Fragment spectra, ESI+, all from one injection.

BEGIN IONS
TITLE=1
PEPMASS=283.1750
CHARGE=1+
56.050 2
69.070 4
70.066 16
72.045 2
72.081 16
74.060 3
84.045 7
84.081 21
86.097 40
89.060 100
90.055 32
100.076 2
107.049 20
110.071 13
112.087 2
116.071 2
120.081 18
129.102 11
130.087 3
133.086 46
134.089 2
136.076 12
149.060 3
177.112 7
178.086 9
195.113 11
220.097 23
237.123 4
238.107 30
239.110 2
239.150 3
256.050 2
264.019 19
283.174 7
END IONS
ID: Fragments with one fitting formula: 120.081 C8H10N+, 90.055 C3H8NO2+, 89.060 C4H9O2+, 86.097 C5H12N+, 84.081 C5H10N+, 84.045 C4H6NO+, 72.081 C4H10N+, 70.066 C4H8N+. Observed at 94 s.

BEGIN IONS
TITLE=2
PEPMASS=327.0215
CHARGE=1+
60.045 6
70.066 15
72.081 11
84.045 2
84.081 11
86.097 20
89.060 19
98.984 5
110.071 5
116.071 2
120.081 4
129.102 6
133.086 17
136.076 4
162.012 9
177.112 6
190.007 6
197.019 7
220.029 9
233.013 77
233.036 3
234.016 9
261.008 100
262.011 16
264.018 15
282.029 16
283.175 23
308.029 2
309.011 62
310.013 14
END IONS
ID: Tentatively Hirudonucleodisulfide b, CSc1c(C(O)CO)sc2nc3[nH]c(=O)[nH]c(=O)c3nc12 (C11H10N4O4S2, [M+H]+). Likely class: Pteridines and derivatives. Observed at 91 s.
Annotated peaks: 309.011 C11H9N4O3S2+ (loss of H2O); 233.013 C9H5N4O2S+ (loss of C2H6O2S); 197.019 C8H9N2S2+ (loss of C3H2N2O4); 162.012 C7H4N3S+ (loss of C4H7NO4S); 136.076 C8H10NO+ (loss of C3HN3O3S2); 120.081 C8H10N+; 110.071 C5H8N3+; 60.045 C2H6NO+
Ranked candidates for C11H10N4O4S2 [M+H]+: Hirudonucleodisulfide b, CSc1c(C(O)CO)sc2nc3[nH]c(=O)[nH]c(=O)c3nc12 0.57; something else 0.43

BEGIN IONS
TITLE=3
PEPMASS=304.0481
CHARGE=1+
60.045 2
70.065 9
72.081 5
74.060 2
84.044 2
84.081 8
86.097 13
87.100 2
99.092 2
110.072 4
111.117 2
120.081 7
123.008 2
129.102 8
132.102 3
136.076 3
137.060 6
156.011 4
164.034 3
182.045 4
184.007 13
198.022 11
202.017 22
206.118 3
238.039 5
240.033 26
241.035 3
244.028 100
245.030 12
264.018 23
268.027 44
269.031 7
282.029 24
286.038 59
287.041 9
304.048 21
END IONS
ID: Candidate ion formulas, none certain: C11H14NO7S+ (80% of fragment height). If right, neutral C11H13NO7S, [M+H]+. Assuming C11H14NO7S+: fragment formulas: 286.038 C11H12NO6S+, 268.027 C11H10NO5S+, 264.018 C8H10NO7S+, 244.028 C9H10NO5S+, 240.033 C10H10NO4S+, 238.039 C7H12NO6S+, 202.017 C7H8NO4S+, 198.022 C8H8NO3S+, 184.007 C7H6NO3S+, 156.011 C6H6NO2S+, 137.060 C8H9O2+, 120.081 C8H10N+, 84.081 C5H10N+, 72.081 C4H10N+, 70.065 C4H8N+. Precursor loses H2O to 286.038, 2 H2O to 268.027, C2H4O2 to 244.028, CH2O2 + H2O to 240.033. Observed at 95 s.

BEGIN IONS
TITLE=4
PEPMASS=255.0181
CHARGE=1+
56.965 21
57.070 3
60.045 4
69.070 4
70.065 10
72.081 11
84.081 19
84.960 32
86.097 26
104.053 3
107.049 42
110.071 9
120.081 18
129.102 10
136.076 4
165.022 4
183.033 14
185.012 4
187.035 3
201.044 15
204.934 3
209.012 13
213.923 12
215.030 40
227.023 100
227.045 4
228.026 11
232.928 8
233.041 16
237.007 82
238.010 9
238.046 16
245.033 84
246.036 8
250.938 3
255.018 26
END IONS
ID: Probably not a sample metabolite as such: calcium adduct ion, CaC6H14NO5Cl+. Observed at 90 s.

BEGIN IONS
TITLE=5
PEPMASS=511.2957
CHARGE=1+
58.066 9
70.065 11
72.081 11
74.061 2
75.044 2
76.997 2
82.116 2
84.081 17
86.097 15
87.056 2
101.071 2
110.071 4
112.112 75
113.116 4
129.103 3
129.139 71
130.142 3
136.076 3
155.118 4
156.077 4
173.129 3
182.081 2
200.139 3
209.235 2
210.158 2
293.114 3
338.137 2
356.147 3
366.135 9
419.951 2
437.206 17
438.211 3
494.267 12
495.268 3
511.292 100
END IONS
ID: Tentative composition C28H39N4O5+. Observed at 96 s.
Annotated peaks: 511.292 precursor; 494.267 C28H36N3O5+ (loss of NH3); 437.206 C25H29N2O5+ (loss of C3H10N2); 366.135 C21H20NO5+ (loss of C7H19N3); 293.114 C14H17N2O5+; 200.139 C9H18N3O2+; 156.077 C6H10N3O2+; 155.118 C8H15N2O+; 136.076 C8H10NO+; 129.139 C7H17N2+; 112.112 C7H14N+; 110.071 C5H8N3+; 86.097 C5H12N+; 84.081 C5H10N+; 72.081 C4H10N+; 70.065 C4H8N+; 58.066 C3H8N+

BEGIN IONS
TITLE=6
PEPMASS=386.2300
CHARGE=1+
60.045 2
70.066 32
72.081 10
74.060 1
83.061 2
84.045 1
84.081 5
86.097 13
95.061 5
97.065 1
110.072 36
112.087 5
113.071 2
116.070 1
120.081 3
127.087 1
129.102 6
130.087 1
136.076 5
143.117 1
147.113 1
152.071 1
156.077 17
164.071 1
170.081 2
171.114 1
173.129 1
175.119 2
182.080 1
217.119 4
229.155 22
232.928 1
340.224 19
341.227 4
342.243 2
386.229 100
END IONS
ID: C18H32N3O6+; most likely C18H31N3O6 as [M+H]+. No structure assigned. Observed at 93 s.
Annotated peaks: 386.229 precursor; 340.224 C17H30N3O4+ (loss of CH2O2); 229.155 C11H21N2O3+ (loss of C7H11NO3); 217.119 C9H17N2O4+ (loss of C9H15NO2); 170.081 C8H12NO3+; 164.071 C9H10NO2+; 156.077 C6H10N3O2+; 136.076 C8H10NO+; 129.102 C6H13N2O+; 120.081 C8H10N+; 113.071 C5H9N2O+; 112.087 C5H10N3+; 110.072 C5H8N3+; 95.061 C5H7N2+; 86.097 C5H12N+; 84.081 C5H10N+; 84.045 C4H6NO+; 83.061 C4H7N2+; 72.081 C4H10N+; 70.066 C4H8N+; 60.045 C2H6NO+

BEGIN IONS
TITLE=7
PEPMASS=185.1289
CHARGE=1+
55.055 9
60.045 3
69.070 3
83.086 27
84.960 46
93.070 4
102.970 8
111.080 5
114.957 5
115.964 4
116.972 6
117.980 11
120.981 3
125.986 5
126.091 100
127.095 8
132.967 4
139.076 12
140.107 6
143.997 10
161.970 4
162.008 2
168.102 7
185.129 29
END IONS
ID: C9H17N2O2+; most likely C9H16N2O2 as [M+H]+. No structure assigned. This scan alone may not settle the call. Observed at 97 s.
Annotated peaks: 185.129 precursor; 168.102 C9H14NO2+ (loss of NH3); 140.107 C8H14NO+ (loss of CH3NO); 139.076 C8H11O2+ (loss of CH6N2); 126.091 C7H12NO+ (loss of C2H5NO); 111.080 C7H11O+ (loss of C2H6N2O); 93.070 C7H9+ (loss of C2H8N2O2); 83.086 C6H11+ (loss of C3H6N2O2); 55.055 C4H7+ (loss of C5H10N2O2)

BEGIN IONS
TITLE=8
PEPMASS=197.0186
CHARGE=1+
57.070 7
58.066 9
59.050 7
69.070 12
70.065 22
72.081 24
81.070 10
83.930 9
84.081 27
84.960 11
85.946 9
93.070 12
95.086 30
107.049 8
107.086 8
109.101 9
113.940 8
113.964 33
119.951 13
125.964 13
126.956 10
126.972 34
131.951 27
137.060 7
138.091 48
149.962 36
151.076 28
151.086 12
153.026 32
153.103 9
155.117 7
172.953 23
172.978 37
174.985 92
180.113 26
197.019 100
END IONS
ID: No annotation. Observed at 91 s.

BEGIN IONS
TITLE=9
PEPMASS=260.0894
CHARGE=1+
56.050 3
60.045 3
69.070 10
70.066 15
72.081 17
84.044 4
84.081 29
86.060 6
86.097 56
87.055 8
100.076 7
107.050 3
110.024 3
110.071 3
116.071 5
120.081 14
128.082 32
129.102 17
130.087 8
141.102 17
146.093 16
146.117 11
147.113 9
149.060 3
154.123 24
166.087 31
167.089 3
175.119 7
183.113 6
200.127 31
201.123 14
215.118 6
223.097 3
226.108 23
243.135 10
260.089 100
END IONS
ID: Tentative composition C12H15NNaO4+. Observed at 94 s.

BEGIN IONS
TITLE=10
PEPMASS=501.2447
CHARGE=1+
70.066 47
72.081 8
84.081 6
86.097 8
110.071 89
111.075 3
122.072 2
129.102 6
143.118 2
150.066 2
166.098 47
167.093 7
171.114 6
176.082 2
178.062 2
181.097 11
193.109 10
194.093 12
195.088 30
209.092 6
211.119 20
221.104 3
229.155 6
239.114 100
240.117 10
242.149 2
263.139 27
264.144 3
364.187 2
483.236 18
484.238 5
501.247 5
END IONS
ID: C24H33N6O6+; most likely C24H32N6O6 as [M+H]+. No structure assigned. Likely class: Polypeptides. This scan alone may not settle the call. Observed at 95 s.
Annotated peaks: 501.247 precursor; 483.236 C24H31N6O5+ (loss of H2O); 263.139 C14H19N2O3+; 239.114 C10H15N4O3+; 229.155 C11H21N2O3+; 209.092 C10H13N2O3+; 194.093 C9H12N3O2+; 181.097 C9H13N2O2+; 171.114 C8H15N2O2+; 167.093 C7H11N4O+; 166.098 C8H12N3O+; 129.102 C6H13N2O+; 110.071 C5H8N3+; 86.097 C5H12N+; 84.081 C5H10N+; 72.081 C4H10N+; 70.066 C4H8N+
Ranked candidates for C24H32N6O6 [M+H]+: CC(O)C(NC(=O)C(N)Cc1cnc[nH]1)C(=O)N1CCCC1C(=O)NC(Cc1ccccc1)C(=O)O (in silico) 0.19; something else 0.81

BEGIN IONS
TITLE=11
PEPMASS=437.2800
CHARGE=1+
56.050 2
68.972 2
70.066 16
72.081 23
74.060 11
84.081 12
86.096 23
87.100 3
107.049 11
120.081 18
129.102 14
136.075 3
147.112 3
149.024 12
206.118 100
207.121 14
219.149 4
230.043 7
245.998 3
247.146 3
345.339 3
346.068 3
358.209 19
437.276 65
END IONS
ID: Fragments with one fitting formula: 120.081 C8H10N+, 86.096 C5H12N+, 84.081 C5H10N+, 74.060 C3H8NO+, 72.081 C4H10N+, 70.066 C4H8N+. Observed at 91 s.

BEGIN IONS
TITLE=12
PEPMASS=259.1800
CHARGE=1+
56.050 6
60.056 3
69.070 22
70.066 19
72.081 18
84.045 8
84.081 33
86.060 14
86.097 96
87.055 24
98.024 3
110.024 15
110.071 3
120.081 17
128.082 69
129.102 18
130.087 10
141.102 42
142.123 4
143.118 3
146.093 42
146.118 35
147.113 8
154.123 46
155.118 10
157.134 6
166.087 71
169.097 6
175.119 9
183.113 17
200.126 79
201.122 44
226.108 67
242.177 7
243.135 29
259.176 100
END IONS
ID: Fragments with one fitting formula: 120.081 C8H10N+, 87.055 C3H7N2O+, 86.097 C5H12N+, 86.060 C4H8NO+, 84.081 C5H10N+, 84.045 C4H6NO+, 72.081 C4H10N+, 70.066 C4H8N+, 69.070 C5H9+, 56.050 C3H6N+. Observed at 95 s.

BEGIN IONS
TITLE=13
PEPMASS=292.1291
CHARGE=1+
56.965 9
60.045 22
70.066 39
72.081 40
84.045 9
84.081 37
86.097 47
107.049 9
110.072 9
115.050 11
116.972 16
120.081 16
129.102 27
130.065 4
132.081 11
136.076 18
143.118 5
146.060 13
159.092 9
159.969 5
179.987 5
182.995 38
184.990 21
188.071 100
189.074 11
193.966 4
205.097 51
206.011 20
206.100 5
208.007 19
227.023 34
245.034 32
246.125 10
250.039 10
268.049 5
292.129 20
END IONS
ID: [M+H]+ of C14H17N3O4; a weak lead is NC(CO)C(=O)NC(Cc1c[nH]c2ccccc12)C(=O)O or something close to it. Likely class: Carboxylic acids and derivatives. Observed at 89 s.
Annotated peaks: 292.129 precursor; 246.125 C13H16N3O2+ (loss of CH2O2); 205.097 C11H13N2O2+ (loss of C3H5NO2); 188.071 C11H10NO2+ (loss of C3H8N2O2); 159.092 C10H11N2+ (loss of C4H7NO4); 146.060 C9H8NO+ (loss of C5H10N2O3); 136.076 C8H10NO+ (loss of C6H8N2O3); 132.081 C9H10N+ (loss of C5H8N2O4); 130.065 C9H8N+ (loss of C5H10N2O4); 129.102 C6H13N2O+ (loss of C8H5NO3); 120.081 C8H10N+ (loss of C6H8N2O4); 115.050 C4H7N2O2+ (loss of C10H11NO2); 110.072 C5H8N3+ (loss of C9H10O4); 107.049 C7H7O+ (loss of C7H11N3O3); 86.097 C5H12N+; 84.081 C5H10N+; 84.045 C4H6NO+; 72.081 C4H10N+; 70.066 C4H8N+; 60.045 C2H6NO+
Ranked candidates for C14H17N3O4 [M+H]+: NC(CO)C(=O)NC(Cc1c[nH]c2ccccc12)C(=O)O 0.69; something else 0.31

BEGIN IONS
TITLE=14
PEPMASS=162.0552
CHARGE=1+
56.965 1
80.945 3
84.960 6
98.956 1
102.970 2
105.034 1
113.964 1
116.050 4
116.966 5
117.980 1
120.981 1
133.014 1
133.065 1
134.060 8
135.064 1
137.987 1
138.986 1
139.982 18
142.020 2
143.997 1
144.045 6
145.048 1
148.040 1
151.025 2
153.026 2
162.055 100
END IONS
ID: C9H8NO2+; most likely C9H7NO2 as [M+H]+. No structure assigned. Observed at 93 s.

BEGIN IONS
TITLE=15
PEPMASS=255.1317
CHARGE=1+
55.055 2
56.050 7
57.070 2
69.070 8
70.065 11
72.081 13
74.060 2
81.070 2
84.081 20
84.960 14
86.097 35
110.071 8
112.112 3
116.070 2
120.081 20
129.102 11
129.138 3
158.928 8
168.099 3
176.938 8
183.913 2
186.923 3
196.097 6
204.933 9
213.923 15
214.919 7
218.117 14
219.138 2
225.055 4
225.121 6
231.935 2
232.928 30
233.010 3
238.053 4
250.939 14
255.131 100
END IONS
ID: Tentative composition C10H20N2NaO4+. Observed at 98 s.
Annotated peaks: 255.131 precursor; 225.121 C9H18N2NaO3+ (loss of CH2O); 196.097 C10H14NO3+ (loss of H6NNaO); 168.099 C7H15NNaO2+ (loss of C3H5NO2); 129.138 C7H17N2+ (loss of C3H3NaO4); 129.102 C6H13N2O+ (loss of C4H7NaO3); 120.081 C8H10N+ (loss of C2H10NNaO4); 116.070 C5H10NO2+ (loss of C5H10NNaO2); 112.112 C7H14N+ (loss of C3H6NNaO4); 86.097 C5H12N+ (loss of C5H8NNaO4); 84.081 C5H10N+ (loss of C5H10NNaO4); 81.070 C6H9+ (loss of C4H11N2NaO4); 74.060 C3H8NO+ (loss of C7H12NNaO3); 72.081 C4H10N+ (loss of C6H10NNaO4); 70.065 C4H8N+ (loss of C6H12NNaO4); 69.070 C5H9+ (loss of C5H11N2NaO4); 57.070 C4H9+ (loss of C6H11N2NaO4); 56.050 C3H6N+ (loss of C7H14NNaO4); 55.055 C4H7+

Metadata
Source: Rattus norvegicus
Mass spectrometer: Q Exactive
This injection: material: feces
Data set: ONR RatStudy
